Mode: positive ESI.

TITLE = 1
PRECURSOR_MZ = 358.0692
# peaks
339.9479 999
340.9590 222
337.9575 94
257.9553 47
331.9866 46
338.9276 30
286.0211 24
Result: Likely inorganic or metal-containing ion. Confidence 0.65. RT = 322 s

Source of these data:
Organism or sample type: Fungi
Acquired on: amaZon X
Preparation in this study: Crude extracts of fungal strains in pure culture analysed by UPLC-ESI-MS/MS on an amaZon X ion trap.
Material: crude extract of pure fungal culture
Method: UPLC-ESI-MS/MS, amaZon X
Setting: root endosphere isolate
Data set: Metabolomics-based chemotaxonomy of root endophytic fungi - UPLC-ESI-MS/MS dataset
Tags: Endophytes, Fungi
Repository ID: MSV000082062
